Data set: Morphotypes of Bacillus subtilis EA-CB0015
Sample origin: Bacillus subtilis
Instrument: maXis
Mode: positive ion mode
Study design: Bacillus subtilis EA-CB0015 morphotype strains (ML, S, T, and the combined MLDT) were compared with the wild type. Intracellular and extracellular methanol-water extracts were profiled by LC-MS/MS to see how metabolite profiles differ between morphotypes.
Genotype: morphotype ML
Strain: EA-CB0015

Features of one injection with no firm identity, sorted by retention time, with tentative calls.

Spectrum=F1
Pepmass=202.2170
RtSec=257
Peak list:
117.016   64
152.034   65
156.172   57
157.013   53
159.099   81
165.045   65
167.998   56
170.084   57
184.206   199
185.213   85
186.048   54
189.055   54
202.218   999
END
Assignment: Tentative composition C12H28NO+.

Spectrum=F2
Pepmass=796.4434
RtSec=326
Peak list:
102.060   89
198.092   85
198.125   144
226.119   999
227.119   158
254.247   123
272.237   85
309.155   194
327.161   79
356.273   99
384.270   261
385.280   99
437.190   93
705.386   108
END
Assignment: Precursor loses C3H9NO2 to 705.386. No formula scored well. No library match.

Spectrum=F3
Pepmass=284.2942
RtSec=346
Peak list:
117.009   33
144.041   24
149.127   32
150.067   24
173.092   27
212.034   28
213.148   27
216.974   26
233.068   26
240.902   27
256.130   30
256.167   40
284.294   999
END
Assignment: Tentative composition C18H38NO+.

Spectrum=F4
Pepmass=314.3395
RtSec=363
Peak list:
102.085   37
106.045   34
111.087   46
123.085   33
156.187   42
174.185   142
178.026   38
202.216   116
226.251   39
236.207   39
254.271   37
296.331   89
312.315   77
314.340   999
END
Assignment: Tentative composition C20H44NO+. This scan alone may not settle the call.

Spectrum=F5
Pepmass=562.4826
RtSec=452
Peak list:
176.991   182
188.075   68
195.005   206
216.055   70
219.176   647 C15H23O+
230.141   80 C11H20NO4+
269.027   72
284.295   999 C18H38NO+
285.297   128
311.293   98 C20H39O2+
369.340   128
488.263   69
489.312   95
562.487   296 precursor
END
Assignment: Tentative composition C35H64NO4+. Estimated probability 0.57.

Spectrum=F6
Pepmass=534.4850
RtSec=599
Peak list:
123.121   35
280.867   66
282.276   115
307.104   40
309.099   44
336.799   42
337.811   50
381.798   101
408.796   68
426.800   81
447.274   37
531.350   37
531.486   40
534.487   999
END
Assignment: Tentative composition C32H65NNaO3+. This ion alone may not settle the call.

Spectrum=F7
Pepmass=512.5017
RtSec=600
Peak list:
123.042   78
170.045   60
181.077   70
212.237   496 C14H30N+
213.236   58
237.111   76
256.265   165 C16H34NO+
274.274   999 C16H36NO2+
275.280   181
450.394   65
450.468   690 C30H60NO+ loss of C2H6O2
451.467   225
452.435   67
493.468   61
END
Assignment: Tentative composition C32H66NO3+. Likely class: Fatty Acyls. Estimated probability 0.83.

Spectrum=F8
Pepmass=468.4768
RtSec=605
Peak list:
95.089   39
186.947   32
187.112   29
201.031   29
207.099   30
212.235   200
213.246   41
230.247   999 C14H32NO+
231.254   107
267.121   34
283.264   113 C18H35O2+
284.267   46
289.940   29
293.132   28
END
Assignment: Tentative composition C30H62NO2+. This ion alone may not settle the call. Estimated probability 0.54.

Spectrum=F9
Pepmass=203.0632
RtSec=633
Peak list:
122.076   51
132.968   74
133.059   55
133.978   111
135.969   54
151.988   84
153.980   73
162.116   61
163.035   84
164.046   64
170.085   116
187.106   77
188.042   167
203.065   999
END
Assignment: Tentative composition C11H11N2S+. This spectrum alone may not be enough to confirm it.

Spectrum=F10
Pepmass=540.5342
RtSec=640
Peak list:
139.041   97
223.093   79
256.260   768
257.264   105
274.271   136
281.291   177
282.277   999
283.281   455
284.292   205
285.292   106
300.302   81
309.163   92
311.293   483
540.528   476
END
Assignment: Composition C34H70NO3+; not identified further. This scan alone may not settle the call.

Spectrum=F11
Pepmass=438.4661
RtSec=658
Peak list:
118.093   26
159.044   35
165.010   26
179.105   25
200.239   101 C13H30N+
211.096   31
237.110   62
252.275   23
256.278   40
270.281   227 C17H36NO+
271.283   26
281.089   23
403.209   25
438.465   999 precursor
END
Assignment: Tentative composition C29H60NO+. Estimated probability 0.79.

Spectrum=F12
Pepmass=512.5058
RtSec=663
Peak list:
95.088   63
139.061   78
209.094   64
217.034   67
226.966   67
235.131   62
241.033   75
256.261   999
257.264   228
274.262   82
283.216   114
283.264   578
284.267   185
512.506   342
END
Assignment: Tentative composition C32H66NO3+. This scan alone may not settle the call. Much of the strong signal is not assigned to this ion.

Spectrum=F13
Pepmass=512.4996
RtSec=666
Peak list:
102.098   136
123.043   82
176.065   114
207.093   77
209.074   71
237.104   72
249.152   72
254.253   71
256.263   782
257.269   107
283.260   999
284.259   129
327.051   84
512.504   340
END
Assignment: Tentative composition C32H66NO3+. This scan alone may not settle the call.
